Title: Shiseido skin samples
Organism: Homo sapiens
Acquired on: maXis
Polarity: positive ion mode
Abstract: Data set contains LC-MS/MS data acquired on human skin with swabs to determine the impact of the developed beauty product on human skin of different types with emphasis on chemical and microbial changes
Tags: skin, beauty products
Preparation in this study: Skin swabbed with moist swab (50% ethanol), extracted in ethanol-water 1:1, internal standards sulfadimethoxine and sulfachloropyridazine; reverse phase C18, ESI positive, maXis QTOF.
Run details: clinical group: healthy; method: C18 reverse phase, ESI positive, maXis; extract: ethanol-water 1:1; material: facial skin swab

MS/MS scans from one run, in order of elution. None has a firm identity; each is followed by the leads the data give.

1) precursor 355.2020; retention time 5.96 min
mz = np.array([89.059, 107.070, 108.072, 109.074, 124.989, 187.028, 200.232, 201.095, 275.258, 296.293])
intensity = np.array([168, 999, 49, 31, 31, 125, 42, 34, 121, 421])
Low-mass fragments fit 107.070 C4H11O3+, 89.059 C4H9O2+. Often a marker: 89.059 (polyethylene glycol unit); isomers are possible.

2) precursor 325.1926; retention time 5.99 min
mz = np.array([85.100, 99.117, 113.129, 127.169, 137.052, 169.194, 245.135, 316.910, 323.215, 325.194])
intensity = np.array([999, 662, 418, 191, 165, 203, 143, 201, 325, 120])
Low-mass fragments fit 169.194 C12H25+, 99.117 C7H15+, 85.100 C6H13+.

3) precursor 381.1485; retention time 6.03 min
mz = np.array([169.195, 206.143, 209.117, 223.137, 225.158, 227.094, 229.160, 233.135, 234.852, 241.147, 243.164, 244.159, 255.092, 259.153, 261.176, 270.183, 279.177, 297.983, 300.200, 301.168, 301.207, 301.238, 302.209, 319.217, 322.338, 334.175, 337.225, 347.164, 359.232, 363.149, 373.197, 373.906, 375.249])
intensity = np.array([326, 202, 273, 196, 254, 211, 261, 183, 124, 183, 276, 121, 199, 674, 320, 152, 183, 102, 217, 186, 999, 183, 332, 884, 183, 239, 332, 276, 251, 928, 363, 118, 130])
Mass differences fit H2S to 347.164. Low-mass fragments fit 169.195 C12H25+.

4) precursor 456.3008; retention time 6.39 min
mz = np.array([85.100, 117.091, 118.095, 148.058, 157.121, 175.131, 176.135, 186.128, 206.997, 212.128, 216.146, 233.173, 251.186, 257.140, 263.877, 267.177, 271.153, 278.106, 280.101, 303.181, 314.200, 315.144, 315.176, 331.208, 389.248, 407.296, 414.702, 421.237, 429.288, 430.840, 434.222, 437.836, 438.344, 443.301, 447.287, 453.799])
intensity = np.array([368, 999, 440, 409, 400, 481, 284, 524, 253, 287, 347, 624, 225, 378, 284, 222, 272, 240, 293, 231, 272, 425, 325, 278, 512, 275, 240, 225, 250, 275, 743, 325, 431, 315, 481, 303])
Mass differences fit HCN to 429.288. Low-mass fragments fit 85.100 C6H13+.

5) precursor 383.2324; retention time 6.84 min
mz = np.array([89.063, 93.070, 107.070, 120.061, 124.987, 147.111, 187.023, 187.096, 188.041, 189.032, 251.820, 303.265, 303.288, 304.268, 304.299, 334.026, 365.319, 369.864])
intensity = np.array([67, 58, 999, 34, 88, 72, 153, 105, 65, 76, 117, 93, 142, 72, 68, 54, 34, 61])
Low-mass fragments fit 107.070 C4H11O3+, 93.070 C7H9+.

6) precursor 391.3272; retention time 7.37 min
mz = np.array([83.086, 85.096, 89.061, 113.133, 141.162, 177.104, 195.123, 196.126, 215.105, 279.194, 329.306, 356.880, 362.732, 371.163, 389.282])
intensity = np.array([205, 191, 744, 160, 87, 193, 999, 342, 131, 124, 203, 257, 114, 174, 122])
Low-mass fragments fit 113.133 C8H17+, 89.061 C4H9O2+, 83.086 C6H11+. Often a marker: 89.061 (polyethylene glycol unit); isomers are possible.

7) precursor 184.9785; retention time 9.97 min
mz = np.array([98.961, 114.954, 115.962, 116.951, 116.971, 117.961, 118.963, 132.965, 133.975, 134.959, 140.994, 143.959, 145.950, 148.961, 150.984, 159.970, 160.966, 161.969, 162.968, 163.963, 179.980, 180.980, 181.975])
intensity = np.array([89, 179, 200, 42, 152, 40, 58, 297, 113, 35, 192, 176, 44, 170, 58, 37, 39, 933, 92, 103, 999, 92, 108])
Likely inorganic or metal-containing ion.
